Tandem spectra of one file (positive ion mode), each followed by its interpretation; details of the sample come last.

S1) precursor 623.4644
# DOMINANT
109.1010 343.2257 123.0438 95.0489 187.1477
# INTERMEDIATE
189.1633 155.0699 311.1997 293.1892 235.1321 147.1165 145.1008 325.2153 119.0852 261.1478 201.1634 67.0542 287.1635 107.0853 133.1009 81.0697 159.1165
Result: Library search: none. Formula candidates: C40H63O5+ (100% of fragment height). Low-mass fragments fit 159.1165 C12H15+, 155.0699 C8H11O3+, 147.1165 C11H15+, 145.1008 C11H13+, 133.1009 C10H13+, 123.0438 C7H7O2+, 119.0852 C9H11+, 109.1010 C8H13+, 107.0853 C8H11+, 95.0489 C6H7O+, 81.0697 C6H9+, 67.0542 C5H7+. Eluted at 10.4 min.

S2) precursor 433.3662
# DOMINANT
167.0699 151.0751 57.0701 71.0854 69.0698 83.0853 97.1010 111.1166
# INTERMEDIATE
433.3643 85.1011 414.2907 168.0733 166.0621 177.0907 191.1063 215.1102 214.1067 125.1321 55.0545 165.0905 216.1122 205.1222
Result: Ion formula probably C28H49O3+. This scan alone may not settle the call. Eluted at 10.3 min.
Peaks:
55.0545 C4H7+
57.0701 C4H9+
69.0698 C5H9+
71.0854 C5H11+
83.0853 C6H11+
85.1011 C6H13+
97.1010 C7H13+
111.1166 C8H15+
125.1321 C9H17+
151.0751 C9H11O2+
165.0905 C10H13O2+
166.0621 C9H10O3+•
167.0699 C9H11O3+
177.0907 C11H13O2+
191.1063 C12H15O2+
205.1222 C13H17O2+
433.3643 precursor

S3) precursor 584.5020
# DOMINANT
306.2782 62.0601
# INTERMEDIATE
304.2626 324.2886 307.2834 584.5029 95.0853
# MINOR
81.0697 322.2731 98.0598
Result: C38H66NO3+; most likely C38H65NO3 as [M+H]+. No structure assigned. Eluted at 10.4 min.
Peaks:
62.0601 C2H8NO+
81.0697 C6H9+
95.0853 C7H11+
304.2626 C20H34NO+
306.2782 C20H36NO+
324.2886 C20H38NO2+
584.5029 precursor
Structure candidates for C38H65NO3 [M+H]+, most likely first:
CCC=CCC=CCC=CCCCCCCCC(=O)OCCNC(=O)CCCCCCCC=CCC=CCCCCC (in silico), p=0.10
CCC=CCC=CCC=CCCCCCCCC(=O)N(CCO)C(=O)CCCCCCCC=CCC=CCCCCC (in silico), p=0.05
not listed, p=0.85

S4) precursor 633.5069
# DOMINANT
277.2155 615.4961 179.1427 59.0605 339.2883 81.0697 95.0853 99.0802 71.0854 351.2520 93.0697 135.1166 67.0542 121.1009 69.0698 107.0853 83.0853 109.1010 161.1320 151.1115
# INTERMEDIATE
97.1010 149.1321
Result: Ion formula probably C39H69O6+. Eluted at 10.3 min.
Peaks:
67.0542 C5H7+
69.0698 C5H9+
71.0854 C5H11+
81.0697 C6H9+
83.0853 C6H11+
93.0697 C7H9+
95.0853 C7H11+
97.1010 C7H13+
99.0802 C6H11O+
107.0853 C8H11+
109.1010 C8H13+
135.1166 C10H15+
149.1321 C11H17+
151.1115 C10H15O+
161.1320 C12H17+
179.1427 C12H19O+
277.2155 C18H29O2+
339.2883 C21H39O3+
351.2520 C21H35O4+
615.4961 C39H67O5+ (loss of H2O)

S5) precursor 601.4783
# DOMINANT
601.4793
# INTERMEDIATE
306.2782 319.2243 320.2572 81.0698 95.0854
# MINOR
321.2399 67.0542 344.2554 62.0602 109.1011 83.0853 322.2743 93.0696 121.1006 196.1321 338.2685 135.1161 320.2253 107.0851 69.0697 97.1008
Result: C36H66NaO5+; most likely C36H66O5 as [M+Na]+. No structure assigned. This ion alone may not settle the call. Eluted at 10.3 min.
Peaks:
67.0542 C5H7+
69.0697 C5H9+
81.0698 C6H9+
83.0853 C6H11+
93.0696 C7H9+
95.0854 C7H11+
97.1008 C7H13+
107.0851 C8H11+
109.1011 C8H13+
135.1161 C10H15+
319.2243 C18H32NaO3+
321.2399 C18H34NaO3+
601.4793 precursor

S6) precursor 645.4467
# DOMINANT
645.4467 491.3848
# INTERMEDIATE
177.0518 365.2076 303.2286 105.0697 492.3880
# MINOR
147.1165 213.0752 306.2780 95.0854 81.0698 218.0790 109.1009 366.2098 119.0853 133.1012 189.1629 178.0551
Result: Ion formula probably C37H66KO6+. Eluted at 10.3 min.
Peaks:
81.0698 C6H9+
95.0854 C7H11+
105.0697 C8H9+
109.1009 C8H13+
119.0853 C9H11+
147.1165 C11H15+
213.0752 C10H13O5+
365.2076 C19H34KO4+
491.3848 C29H56KO3+
645.4467 precursor

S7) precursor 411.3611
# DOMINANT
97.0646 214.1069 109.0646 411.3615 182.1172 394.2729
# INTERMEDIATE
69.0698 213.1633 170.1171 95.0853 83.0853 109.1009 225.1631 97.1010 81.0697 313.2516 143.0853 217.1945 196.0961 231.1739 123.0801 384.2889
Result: Ion formula probably C29H47O+. This ion alone may not settle the call. Eluted at 10.3 min.
Peaks:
69.0698 C5H9+
81.0697 C6H9+
83.0853 C6H11+
95.0853 C7H11+
97.0646 C6H9O+
97.1010 C7H13+
109.0646 C7H9O+
109.1009 C8H13+
123.0801 C8H11O+
143.0853 C11H11+
213.1633 C16H21+
217.1945 C16H25+
225.1631 C17H21+
231.1739 C16H23O+
313.2516 C22H33O+ (loss of C7H14)
411.3615 precursor

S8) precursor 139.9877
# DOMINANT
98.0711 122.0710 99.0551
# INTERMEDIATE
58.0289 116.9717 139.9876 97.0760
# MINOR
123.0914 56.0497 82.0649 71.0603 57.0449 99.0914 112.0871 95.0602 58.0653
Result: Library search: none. Formula: undetermined. Eluted at 10.3 min.

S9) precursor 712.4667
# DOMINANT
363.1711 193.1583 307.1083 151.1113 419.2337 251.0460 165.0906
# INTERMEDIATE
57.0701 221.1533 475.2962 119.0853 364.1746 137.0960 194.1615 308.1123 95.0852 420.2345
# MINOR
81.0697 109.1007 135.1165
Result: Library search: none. Formula: undetermined. Low-mass fragments fit 151.1113 C10H15O+, 137.0960 C9H13O+, 119.0853 C9H11+, 95.0852 C7H11+, 57.0701 C4H9+. Eluted at 10.3 min.

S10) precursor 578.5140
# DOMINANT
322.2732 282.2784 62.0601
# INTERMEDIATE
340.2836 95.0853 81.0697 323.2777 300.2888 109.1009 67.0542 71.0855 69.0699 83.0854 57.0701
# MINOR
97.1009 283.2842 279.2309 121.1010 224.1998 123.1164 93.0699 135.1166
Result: Ion formula probably C36H68NO4+. This scan alone may not settle the call. Eluted at 10.4 min.
Peaks:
57.0701 C4H9+
62.0601 C2H8NO+
67.0542 C5H7+
69.0699 C5H9+
71.0855 C5H11+
81.0697 C6H9+
83.0854 C6H11+
95.0853 C7H11+
97.1009 C7H13+
109.1009 C8H13+
279.2309 C18H31O2+
282.2784 C18H36NO+
300.2888 C18H38NO2+
322.2732 C20H36NO2+
340.2836 C20H38NO3+

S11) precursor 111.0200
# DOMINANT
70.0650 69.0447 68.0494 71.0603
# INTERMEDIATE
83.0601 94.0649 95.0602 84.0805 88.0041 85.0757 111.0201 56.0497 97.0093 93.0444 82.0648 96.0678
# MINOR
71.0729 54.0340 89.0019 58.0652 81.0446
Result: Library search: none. Formula: undetermined. Eluted at 10.3 min.

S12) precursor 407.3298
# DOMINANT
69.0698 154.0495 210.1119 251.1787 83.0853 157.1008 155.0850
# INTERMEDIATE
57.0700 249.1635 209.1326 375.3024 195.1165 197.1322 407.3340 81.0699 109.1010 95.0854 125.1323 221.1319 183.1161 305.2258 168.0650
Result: Ion formula probably C29H43O+. Eluted at 10.3 min.
Peaks:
57.0700 C4H9+
69.0698 C5H9+
81.0699 C6H9+
83.0853 C6H11+
95.0854 C7H11+
109.1010 C8H13+
125.1323 C9H17+
155.0850 C12H11+
157.1008 C12H13+
183.1161 C14H15+
195.1165 C15H15+
197.1322 C15H17+
209.1326 C16H17+
221.1319 C17H17+
249.1635 C19H21+
251.1787 C19H23+
305.2258 C23H29+
407.3340 precursor
Structure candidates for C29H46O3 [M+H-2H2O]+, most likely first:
COC1C=C2C(=CCC3(C)C2CCC3C(C)C=CC(C)C(C)C)C2(C)CCC(O)CC12O, p=0.17
not listed, p=0.83

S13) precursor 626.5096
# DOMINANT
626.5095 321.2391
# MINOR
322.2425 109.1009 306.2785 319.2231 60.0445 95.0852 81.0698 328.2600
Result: Ion formula probably C38H69NNaO4+. This ion alone may not settle the call. Eluted at 10.4 min.
Peaks:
60.0445 C2H6NO+
109.1009 C8H13+
306.2785 C20H36NO+
319.2231 C18H32NaO3+
321.2391 C18H34NaO3+
626.5095 precursor

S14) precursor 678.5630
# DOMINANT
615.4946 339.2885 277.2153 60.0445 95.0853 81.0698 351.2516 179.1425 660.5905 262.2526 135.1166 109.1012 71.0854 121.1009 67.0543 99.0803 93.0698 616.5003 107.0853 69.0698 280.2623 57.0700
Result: Ion formula probably C41H76NO6+. This scan alone may not settle the call. Eluted at 10.3 min.
Peaks:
57.0700 C4H9+
67.0543 C5H7+
69.0698 C5H9+
71.0854 C5H11+
81.0698 C6H9+
93.0698 C7H9+
95.0853 C7H11+
99.0803 C6H11O+
107.0853 C8H11+
109.1012 C8H13+
135.1166 C10H15+
179.1425 C12H19O+
262.2526 C18H32N+
277.2153 C18H29O2+
280.2623 C18H34NO+
339.2885 C21H39O3+
351.2516 C21H35O4+

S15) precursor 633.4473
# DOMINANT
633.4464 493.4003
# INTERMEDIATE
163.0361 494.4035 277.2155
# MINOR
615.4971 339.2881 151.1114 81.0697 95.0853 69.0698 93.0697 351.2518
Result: C39H62NaO5+; most likely C39H62O5 as [M+Na]+. No structure assigned. This scan alone may not settle the call. Eluted at 10.4 min.
Peaks:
81.0697 C6H9+
151.1114 C10H15O+
163.0361 C7H8NaO3+
277.2155 C18H29O2+
339.2881 C21H39O3+
493.4003 C32H54NaO2+
633.4464 precursor

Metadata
Organism or sample type: Alternaria
MS platform: Q Exactive
Preparation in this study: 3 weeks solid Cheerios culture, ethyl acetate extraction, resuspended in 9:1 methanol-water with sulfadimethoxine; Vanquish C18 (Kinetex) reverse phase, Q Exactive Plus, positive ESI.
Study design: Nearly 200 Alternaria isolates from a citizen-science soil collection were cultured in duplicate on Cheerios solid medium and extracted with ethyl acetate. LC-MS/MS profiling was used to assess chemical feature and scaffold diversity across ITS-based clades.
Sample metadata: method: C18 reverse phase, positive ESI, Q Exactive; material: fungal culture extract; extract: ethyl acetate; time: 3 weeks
Title: Chemical and Genetic Fungal Diversity
Accession: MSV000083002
